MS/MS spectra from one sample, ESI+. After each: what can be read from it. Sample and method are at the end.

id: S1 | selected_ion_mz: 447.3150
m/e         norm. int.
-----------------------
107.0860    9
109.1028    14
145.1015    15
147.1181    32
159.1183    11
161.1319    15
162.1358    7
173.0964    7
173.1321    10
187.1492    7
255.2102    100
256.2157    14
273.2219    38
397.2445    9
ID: Ion C27H43O5+, likely [M+H]+ of C27H42O5; structure open. This scan alone may not settle the call. Eluted at 6.8 min.
Structure candidates for C27H42O5 [M+H]+, most likely first: 0.24 CC1COC2(OC3CC4C5CCC6CC(O)CCC6(C)C5CCC4(C)C3C2C)C(O)C1=O; 0.03 CC1C2C(CC3C4CCC5CC(O)CCC5(C)C4CCC32C)OC12CCC(C(=O)O)CO2 (in silico); 0.73 none of these
Peak assignments: 107.0860: C8H11+; 145.1015: C11H13+; 161.1319: C12H17+; 173.0964: C12H13O+; 173.1321: C13H17+; 187.1492: C14H19+; 255.2102: C19H27+; 273.2219: C19H29O+

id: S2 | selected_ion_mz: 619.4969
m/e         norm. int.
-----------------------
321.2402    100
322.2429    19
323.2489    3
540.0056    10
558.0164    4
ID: Tentative composition C36H68NaO6+. This scan alone may not settle the call. Eluted at 7.3 min.

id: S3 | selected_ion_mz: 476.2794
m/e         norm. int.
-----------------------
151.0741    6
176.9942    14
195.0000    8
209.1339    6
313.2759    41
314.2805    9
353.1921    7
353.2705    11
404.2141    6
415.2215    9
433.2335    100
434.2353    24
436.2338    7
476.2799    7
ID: Tentatively the lipid LPE 16:0 (C21H44NO7P, [M+Na]+). Eluted at 6.4 min.
Peak assignments: 151.0741: C9H11O2+; 415.2215: C19H37NaO6P+ (loss of C2H7NO); 433.2335: C19H39NaO7P+ (loss of C2H5N)

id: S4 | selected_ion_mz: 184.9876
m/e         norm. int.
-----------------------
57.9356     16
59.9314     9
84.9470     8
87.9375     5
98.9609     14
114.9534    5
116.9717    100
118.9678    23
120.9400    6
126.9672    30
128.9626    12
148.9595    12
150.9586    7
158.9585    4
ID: Reads as inorganic or metal-containing ion. Eluted at 10.5 min.

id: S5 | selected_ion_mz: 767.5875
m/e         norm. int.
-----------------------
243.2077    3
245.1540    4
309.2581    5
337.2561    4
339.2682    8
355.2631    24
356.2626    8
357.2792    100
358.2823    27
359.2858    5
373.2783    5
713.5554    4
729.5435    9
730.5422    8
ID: Tentative composition C48H79O7+. This scan alone may not settle the call. Eluted at 8.6 min.
Structure candidates for C48H78O7 [M+H]+, most likely first: 0.07 CC(CCC(=O)OC1CCC2(C)C(C1)CC(O)C1C2CCC2(C)C(C(C)CCC(=O)O)CCC12)C1CCC2C3C(O)CC4CC(O)CCC4(C)C3CCC12C; 0.05 CC(CCC(=O)OC1CCC2(C)C(CCC3C2CC(O)C2(C)C(C(C)CCC(=O)O)CCC32)C1)C1CCC2C3CCC4CC(O)CCC4(C)C3CC(O)C12C; 0.88 none of these
Peak assignments: 245.1540: C16H21O2+; 309.2581: C23H33+; 337.2561: C17H37O6+; 339.2682: C24H35O+; 355.2631: C24H35O2+; 357.2792: C24H37O2+

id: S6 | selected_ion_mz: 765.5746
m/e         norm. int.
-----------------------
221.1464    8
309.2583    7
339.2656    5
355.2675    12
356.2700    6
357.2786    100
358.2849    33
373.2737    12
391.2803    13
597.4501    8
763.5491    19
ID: Ion C48H77O7+, likely [M+H]+ of C48H76O7; structure open. Eluted at 8.7 min.
Structure candidates for C48H76O7 [M+H]+, most likely first: 0.19 CC(CCC(=O)OC1CCC2(C)C(CCC3C2CC(O)C2(C)C(C(C)CCC(=O)O)CCC32)C1)C1CCC2C3CCC4CC(O)CCC4(C)C3CC(=O)C12C; 0.16 CC(CCC(=O)OC1CCC2(C)C(C1)CC(O)C1C2CCC2(C)C(C(C)CCC(=O)O)CCC12)C1CCC2C3C(=O)CC4CC(O)CCC4(C)C3CCC12C; 0.03 CC(CCC(=O)O)C1CCC2C3C(O)CC4CC(OC(=O)CCC(C)C5CCC6C7CCC8CC(O)CCC8(C)C7CC(=O)C56C)CCC4(C)C3CCC12C (in silico); 0.62 none of these
Peak assignments: 309.2583: C23H33+; 339.2656: C24H35O+; 357.2786: C24H37O2+; 373.2737: C24H37O3+; 391.2803: C24H39O4+; 597.4501: C38H61O5+

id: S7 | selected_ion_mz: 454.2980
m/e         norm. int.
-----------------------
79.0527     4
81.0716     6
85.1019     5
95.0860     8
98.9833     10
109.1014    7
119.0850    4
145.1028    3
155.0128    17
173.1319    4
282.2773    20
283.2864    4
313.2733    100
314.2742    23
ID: Likely the lipid LPE 16:0 (C21H44NO7P, [M+H]+). Eluted at 6.4 min.
Peak assignments: 85.1019: C6H13+; 95.0860: C7H11+; 98.9833: H4O4P+; 109.1014: C8H13+; 173.1319: C13H17+; 282.2773: C18H36NO+; 313.2733: C19H37O3+

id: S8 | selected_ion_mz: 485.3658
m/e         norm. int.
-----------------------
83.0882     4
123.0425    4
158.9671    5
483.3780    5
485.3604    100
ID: Composition C29H50NaO4+; not identified further. Another ion of the same compound would help confirm this. Eluted at 8.3 min.

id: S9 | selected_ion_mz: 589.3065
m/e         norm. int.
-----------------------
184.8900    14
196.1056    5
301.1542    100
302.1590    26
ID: Tentative composition C33H41N4O6+. Eluted at 9.1 min.
Structure candidates for C33H40N4O6 [M+H]+, most likely first: 0.39 CCC1=C(C)C(=Cc2[nH]c(Cc3[nH]c(C=C4NC(=O)C(C)=C4CC)c(C)c3CCC(=O)O)c(CCC(=O)O)c2C)NC1=O; 0.04 CCC1=C(C)C(=O)NC1=Cc1[nH]c(Cc2[nH]c(CC3=NC(=O)C(C)=C3CC)c(CCC(=O)O)c2C)c(C)c1CCC(=O)O; 0.57 none of these
Peak assignments: 196.1056: C9H14N3O2+

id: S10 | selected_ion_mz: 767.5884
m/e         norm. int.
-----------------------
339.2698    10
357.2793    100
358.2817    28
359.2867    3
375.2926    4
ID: [M+H]+ of C48H78O7; a weak lead is CC(CCC(=O)OC1CCC2(C)C(CCC3C2CC(O)C2(C)C(C(C)CCC(=O)O)CCC32)C1)C1CCC2C3CCC4CC(O)CCC4(C)C3CC(O)C12C or something close to it. Class: Steroids and steroid derivatives. Eluted at 9.0 min.
Structure candidates for C48H78O7 [M+H]+, most likely first: 0.12 CC(CCC(=O)OC1CCC2(C)C(C1)CC(O)C1C2CCC2(C)C(C(C)CCC(=O)O)CCC12)C1CCC2C3C(O)CC4CC(O)CCC4(C)C3CCC12C; 0.08 CC(CCC(=O)OC1CCC2(C)C(CCC3C2CC(O)C2(C)C(C(C)CCC(=O)O)CCC32)C1)C1CCC2C3CCC4CC(O)CCC4(C)C3CC(O)C12C; 0.03 CC(CCC(=O)O)C1CCC2C3C(O)CC4CC(OC(=O)CCC(C)C5CCC6C7CCC8CC(O)CCC8(C)C7CC(O)C56C)CCC4(C)C3CCC12C; 0.03 CC(CCC(=O)OC1CCC2(C)C(C1)CC(O)C1C2CCC2(C)C(C(C)CCC(=O)O)CCC12)C1CCC2C3CC(O)C4CC(O)CCC4(C)C3CCC12C; 0.03 CC(CCC(=O)OC1CC2CC(O)CCC2(C)C2CCC3(C)C(C(C)CCC(=O)O)CCC3C12)C1CCC2C3C(O)CC4CC(O)CCC4(C)C3CCC12C; 0.71 none of these
Peak assignments: 339.2698: C24H35O+; 357.2793: C24H37O2+

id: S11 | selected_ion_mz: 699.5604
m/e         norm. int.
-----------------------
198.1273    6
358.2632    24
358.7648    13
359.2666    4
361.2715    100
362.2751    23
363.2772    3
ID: Tentative composition C42H76NaO6+. Eluted at 7.5 min.

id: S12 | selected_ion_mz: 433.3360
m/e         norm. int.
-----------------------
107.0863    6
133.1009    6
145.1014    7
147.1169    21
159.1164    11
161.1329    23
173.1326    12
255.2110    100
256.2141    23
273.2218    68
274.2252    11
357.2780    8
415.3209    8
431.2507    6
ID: [M+H]+ of C27H44O4; a weak lead is Barbourgenin, CC1C2C(CC3C4CCC5CC(O)CCC5(C)C4CCC32C)OC12CCC(CO)CO2 or something close to it. Eluted at 7.1 min.
Peak assignments: 107.0863: C8H11+; 133.1009: C10H13+; 145.1014: C11H13+; 147.1169: C11H15+; 159.1164: C12H15+; 161.1329: C12H17+; 173.1326: C13H17+; 255.2110: C19H27+; 273.2218: C19H29O+; 357.2780: C24H37O2+ (loss of C3H8O2); 415.3209: C27H43O3+ (loss of H2O)

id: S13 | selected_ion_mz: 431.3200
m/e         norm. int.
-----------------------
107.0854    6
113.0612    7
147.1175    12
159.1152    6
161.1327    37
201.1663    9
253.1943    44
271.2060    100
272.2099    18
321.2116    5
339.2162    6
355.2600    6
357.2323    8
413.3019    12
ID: Ion C27H43O4+, likely [M+H]+ of C27H42O4; structure open. This scan alone may not settle the call. Eluted at 7.2 min.
Structure candidates for C27H42O4 [M+H]+, most likely first: 0.05 CC1C2C(CC3C4CCC5CC(O)CCC5(C)C4C=CC32C)OC12CCC(C)(O)CO2; 0.05 1beta-Hydroxycrabbogenin, C=C1CCC2(OC1)OC1CC3C4CCC5CC(O)CC(O)C5(C)C4CCC3(C)C1C2C; 0.90 none of these
Peak assignments: 107.0854: C8H11+; 147.1175: C11H15+; 159.1152: C12H15+; 161.1327: C12H17+; 253.1943: C19H25+; 271.2060: C19H27O+; 355.2600: C24H35O2+ (loss of C3H8O2); 413.3019: C27H41O3+ (loss of H2O)

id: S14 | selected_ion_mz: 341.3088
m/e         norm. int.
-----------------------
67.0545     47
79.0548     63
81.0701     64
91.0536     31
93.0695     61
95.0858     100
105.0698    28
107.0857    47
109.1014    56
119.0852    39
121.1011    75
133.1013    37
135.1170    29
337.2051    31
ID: Ion C21H41O3+, likely [M+H]+ of C21H40O3; structure open. Eluted at 7.4 min.
Peak assignments: 67.0545: C5H7+; 79.0548: C6H7+; 81.0701: C6H9+; 91.0536: C7H7+; 93.0695: C7H9+; 95.0858: C7H11+; 105.0698: C8H9+; 107.0857: C8H11+; 109.1014: C8H13+; 119.0852: C9H11+; 121.1011: C9H13+; 133.1013: C10H13+; 135.1170: C10H15+

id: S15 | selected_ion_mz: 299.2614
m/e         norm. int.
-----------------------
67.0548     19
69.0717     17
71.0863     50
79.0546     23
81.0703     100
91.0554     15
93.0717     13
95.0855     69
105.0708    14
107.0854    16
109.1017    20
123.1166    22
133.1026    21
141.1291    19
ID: Tentatively the lipid FA 18:1;O (C18H34O3, [M+H]+). Eluted at 7.4 min.
Peak assignments: 67.0548: C5H7+; 71.0863: C5H11+; 79.0546: C6H7+; 81.0703: C6H9+; 91.0554: C7H7+; 95.0855: C7H11+; 105.0708: C8H9+; 107.0854: C8H11+; 109.1017: C8H13+; 123.1166: C9H15+

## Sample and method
Species: Homo sapiens
Mass spectrometer: maXis
Preparation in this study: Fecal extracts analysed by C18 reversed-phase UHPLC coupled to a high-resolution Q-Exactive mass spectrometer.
Material: feces
Clinical group: Crohn's disease
Dataset: IBD Severity Part 2 Human Samples
Accession: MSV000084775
